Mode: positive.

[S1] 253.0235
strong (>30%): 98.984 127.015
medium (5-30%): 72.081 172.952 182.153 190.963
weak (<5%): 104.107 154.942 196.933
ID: Best ion formula, uncertain: C4H15O8P2+. Likely class: Organic phosphoric acids and derivatives. (p = 0.84). Retention 415 s.
Peaks:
127.015: C2H8O4P+
98.984: H4O4P+
Possible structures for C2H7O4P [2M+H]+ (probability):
Ethyl dihydrogen phosphate, CCOP(=O)(O)O, p=30%
other, p=70%

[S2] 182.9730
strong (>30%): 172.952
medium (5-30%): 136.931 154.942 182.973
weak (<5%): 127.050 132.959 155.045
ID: Reads as inorganic or metal-containing ion. (p = 0.80). Retention 416 s.

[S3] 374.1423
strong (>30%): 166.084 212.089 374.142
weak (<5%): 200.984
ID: Best ion formula, uncertain: C14H25NNaO9+. This scan alone may not settle the call. (p = 0.75). Retention 416 s.
Peaks:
374.142: C14H25NNaO9+ precursor
212.089: C8H15NNaO4+
166.084: C7H13NNaO2+

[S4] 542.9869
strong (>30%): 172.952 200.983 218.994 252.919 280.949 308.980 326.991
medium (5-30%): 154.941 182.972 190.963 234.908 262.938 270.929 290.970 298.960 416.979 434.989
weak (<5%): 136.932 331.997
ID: Reads as inorganic or metal-containing ion. (p = 0.80). Retention 416 s.

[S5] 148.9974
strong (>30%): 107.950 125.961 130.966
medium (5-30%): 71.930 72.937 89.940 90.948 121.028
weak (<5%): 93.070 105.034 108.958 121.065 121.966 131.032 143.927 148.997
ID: Reads as inorganic or metal-containing ion. (p = 0.80). Retention 417 s.

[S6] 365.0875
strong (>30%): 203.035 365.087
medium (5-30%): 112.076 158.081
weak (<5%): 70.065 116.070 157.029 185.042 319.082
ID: Best ion formula, uncertain: C12H22NaO9S+. (p = 0.50). Retention 417 s.
Peaks:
365.087: C12H22NaO9S+ precursor
319.082: C11H20NaO7S+ loss of CH2O2
203.035: C6H12NaO4S+

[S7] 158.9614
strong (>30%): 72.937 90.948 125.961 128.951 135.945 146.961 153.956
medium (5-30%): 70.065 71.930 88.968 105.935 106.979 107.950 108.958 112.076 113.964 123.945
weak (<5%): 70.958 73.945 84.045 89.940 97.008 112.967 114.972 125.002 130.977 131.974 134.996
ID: Reads as inorganic or metal-containing ion. (p = 0.80). Retention 418 s.

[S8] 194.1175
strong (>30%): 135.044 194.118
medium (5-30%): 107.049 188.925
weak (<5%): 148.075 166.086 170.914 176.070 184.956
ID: Tentatively (4-carboxyphenyl)methyl-trimethylazanium, C[N+](C)(C)Cc1ccc(C(=O)O)cc1 or a related isomer (C11H16NO2, [M]+). (p = 0.51). Retention 418 s.
Peaks:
194.118: C11H16NO2+ precursor
135.044: C8H7O2+ loss of C3H9N
107.049: C7H7O+ loss of C4H9NO
Possible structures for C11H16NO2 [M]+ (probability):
(4-carboxyphenyl)methyl-trimethylazanium, C[N+](C)(C)Cc1ccc(C(=O)O)cc1, p=38%
(3-carboxyphenyl)methyl-trimethylazanium, C[N+](C)(C)Cc1cccc(C(=O)O)c1, p=3%
other, p=59%

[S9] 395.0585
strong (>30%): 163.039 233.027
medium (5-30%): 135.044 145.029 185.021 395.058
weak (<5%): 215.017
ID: [M+Na]+ of C15H16O11; best candidate, uncertain: 2-O-caffeoylglucaric acid, O=C(C=Cc1ccc(O)c(O)c1)OC(C(=O)O)C(O)C(O)C(O)C(=O)O. (p = 0.60). Retention 419 s.
Peaks:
395.058: C15H16NaO11+ precursor
233.027: C6H10NaO8+
185.021: C9H6NaO3+
163.039: C9H7O3+
145.029: C9H5O2+
135.044: C8H7O2+
Possible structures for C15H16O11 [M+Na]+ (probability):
2-O-caffeoylglucaric acid, O=C(C=Cc1ccc(O)c(O)c1)OC(C(=O)O)C(O)C(O)C(O)C(=O)O, p=60%
O=C(C=Cc1ccc(O)c(O)c1)OC(=O)C(O)C(O)C(O)C(O)C(=O)O, p=4%
other, p=36%

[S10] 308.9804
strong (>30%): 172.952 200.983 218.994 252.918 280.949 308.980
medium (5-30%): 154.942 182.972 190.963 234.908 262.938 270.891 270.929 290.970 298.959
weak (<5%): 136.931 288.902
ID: Reads as inorganic or metal-containing ion. (p = 0.80). Retention 421 s.

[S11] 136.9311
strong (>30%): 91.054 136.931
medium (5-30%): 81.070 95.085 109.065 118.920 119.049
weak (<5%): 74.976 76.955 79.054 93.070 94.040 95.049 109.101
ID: Precursor loses H2O to 118.920. No confident formula. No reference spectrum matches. Retention 421 s.

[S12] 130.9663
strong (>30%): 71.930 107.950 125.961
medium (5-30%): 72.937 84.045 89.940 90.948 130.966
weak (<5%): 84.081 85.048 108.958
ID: Reads as inorganic or metal-containing ion. (p = 0.80). Retention 422 s.

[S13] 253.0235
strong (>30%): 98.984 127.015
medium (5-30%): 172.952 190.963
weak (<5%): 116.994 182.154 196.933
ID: Best ion formula, uncertain: C4H15O8P2+. Likely class: Organic phosphoric acids and derivatives. (p = 0.84). Retention 424 s.
Peaks:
127.015: C2H8O4P+
98.984: H4O4P+
Possible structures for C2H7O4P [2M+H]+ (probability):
Ethyl dihydrogen phosphate, CCOP(=O)(O)O, p=30%
other, p=70%

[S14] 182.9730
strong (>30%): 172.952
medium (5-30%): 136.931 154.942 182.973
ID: Reads as inorganic or metal-containing ion. (p = 0.80). Retention 425 s.

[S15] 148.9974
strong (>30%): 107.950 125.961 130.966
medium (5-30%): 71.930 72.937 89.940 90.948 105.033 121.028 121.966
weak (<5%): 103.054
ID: Reads as inorganic or metal-containing ion. (p = 0.80). Retention 426 s.

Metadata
Species: Solanum lycopersicum
MS platform: Q Exactive
Preparation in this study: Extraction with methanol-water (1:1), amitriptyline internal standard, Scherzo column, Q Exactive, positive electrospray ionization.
Sample metadata: time: 48h; material: Seedling; method: Scherzo column, positive ESI, Q Exactive; extract: methanol-water (1:1)
Title: Tomato Endophyte Positive Mode
